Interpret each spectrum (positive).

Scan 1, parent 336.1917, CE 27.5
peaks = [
    (55.0551,4),
    (72.0816,93,"C4H10N+"),
    (86.0971,12,"C5H12N+"),
    (120.0811,100,"C8H10N+"),
    (143.1181,45,"C7H15N2O+ (C10H11NO3 lost)"),
    (166.0864,12,"C9H12NO2+ (C8H14N2O2 lost)"),
    (171.1129,28,"C8H15N2O2+ (C9H11NO2 lost)"),
    (189.1236,2),
    (197.0125,3),
    (219.1493,21,"C13H19N2O+ (C4H7NO3 lost)"),
    (233.1651,4),
    (247.1441,16,"C14H19N2O2+ (C3H7NO2 lost)"),
    (261.1602,3),
    (336.1919,4,"precursor")
]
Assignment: [M+H]+ of C17H25N3O4; a weak lead is Ala-Val-Phe, CC(N)C(=O)NC(C(=O)NC(Cc1ccccc1)C(=O)O)C(C)C or something close to it. Class: Polypeptides.
Structure candidates for C17H25N3O4 [M+H]+, most likely first: Ala-Val-Phe, CC(N)C(=O)NC(C(=O)NC(Cc1ccccc1)C(=O)O)C(C)C: 25%; Val-Ala-Phe, CC(NC(=O)C(N)C(C)C)C(=O)NC(Cc1ccccc1)C(=O)O: 7%; not listed: 68%

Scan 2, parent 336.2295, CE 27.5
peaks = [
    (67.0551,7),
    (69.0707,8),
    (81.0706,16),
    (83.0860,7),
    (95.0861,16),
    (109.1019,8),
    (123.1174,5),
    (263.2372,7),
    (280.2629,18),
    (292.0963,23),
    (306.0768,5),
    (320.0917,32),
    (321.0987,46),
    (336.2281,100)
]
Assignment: Fragments with one fitting formula: 123.1174 C9H15+, 109.1019 C8H13+, 95.0861 C7H11+, 83.0860 C6H11+, 81.0706 C6H9+. Formula: undetermined. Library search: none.

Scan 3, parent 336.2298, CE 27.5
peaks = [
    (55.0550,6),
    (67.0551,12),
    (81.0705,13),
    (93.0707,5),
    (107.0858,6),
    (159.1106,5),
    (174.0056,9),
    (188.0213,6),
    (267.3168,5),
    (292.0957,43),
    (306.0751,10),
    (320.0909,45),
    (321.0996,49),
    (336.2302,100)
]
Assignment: Fragments with one fitting formula: 107.0858 C8H11+, 81.0705 C6H9+. Formula: undetermined. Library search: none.

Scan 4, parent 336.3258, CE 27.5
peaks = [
    (55.0552,26,"C4H7+"),
    (57.0708,23,"C4H9+"),
    (67.0551,49,"C5H7+"),
    (69.0707,64,"C5H9+"),
    (81.0706,77,"C6H9+"),
    (83.0862,55,"C6H11+"),
    (95.0861,74,"C7H11+"),
    (97.1018,37,"C7H13+"),
    (109.1016,46,"C8H13+"),
    (301.2889,26,"C22H37+ (H2O + NH3 lost)"),
    (319.2998,66,"C22H39O+ (NH3 lost)"),
    (320.0918,29),
    (321.0998,27),
    (336.3256,100,"precursor")
]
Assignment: A weak lead: FA 22:2 amide, C22H41NO, [M+H]+.

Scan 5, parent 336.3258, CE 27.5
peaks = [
    (55.0552,31,"C4H7+"),
    (57.0708,22,"C4H9+"),
    (67.0551,41,"C5H7+"),
    (69.0707,63,"C5H9+"),
    (81.0707,63,"C6H9+"),
    (83.0862,60,"C6H11+"),
    (95.0861,66,"C7H11+"),
    (97.1016,34,"C7H13+"),
    (109.1017,44,"C8H13+"),
    (121.1016,20,"C9H13+"),
    (123.1168,18,"C9H15+"),
    (301.2888,27,"C22H37+ (H2O + NH3 lost)"),
    (319.2996,60,"C22H39O+ (NH3 lost)"),
    (336.3260,100,"precursor")
]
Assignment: A weak lead: FA 22:2 amide, C22H41NO, [M+H]+.

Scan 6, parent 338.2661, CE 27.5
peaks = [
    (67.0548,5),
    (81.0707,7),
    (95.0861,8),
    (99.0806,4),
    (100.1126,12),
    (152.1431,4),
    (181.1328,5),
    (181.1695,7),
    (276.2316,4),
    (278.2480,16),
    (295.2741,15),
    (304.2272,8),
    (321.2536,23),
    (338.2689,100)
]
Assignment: Fragments with one fitting formula: 100.1126 C6H14N+, 99.0806 C6H11O+, 95.0861 C7H11+, 67.0548 C5H7+. Formula: undetermined. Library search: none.

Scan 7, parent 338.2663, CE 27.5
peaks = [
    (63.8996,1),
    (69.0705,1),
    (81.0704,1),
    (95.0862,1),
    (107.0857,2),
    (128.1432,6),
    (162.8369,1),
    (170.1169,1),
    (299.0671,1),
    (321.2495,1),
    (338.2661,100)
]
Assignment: Fragments with one fitting formula: 128.1432 C8H18N+, 107.0857 C8H11+, 95.0862 C7H11+, 81.0704 C6H9+, 69.0705 C5H9+. Formula: undetermined. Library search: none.

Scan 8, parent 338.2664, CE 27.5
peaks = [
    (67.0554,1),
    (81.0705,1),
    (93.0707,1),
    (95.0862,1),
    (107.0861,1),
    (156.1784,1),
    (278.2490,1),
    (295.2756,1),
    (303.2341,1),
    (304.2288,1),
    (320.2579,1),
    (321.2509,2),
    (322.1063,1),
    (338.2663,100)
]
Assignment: Fragments with one fitting formula: 107.0861 C8H11+, 95.0862 C7H11+, 81.0705 C6H9+. Formula: undetermined. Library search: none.

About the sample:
Source given for the study: Astragalus membranaceus
MS platform: Q Exactive
Title: Reference metabolome of Astragalus membranaceus, several tissues, redundant spectra removed
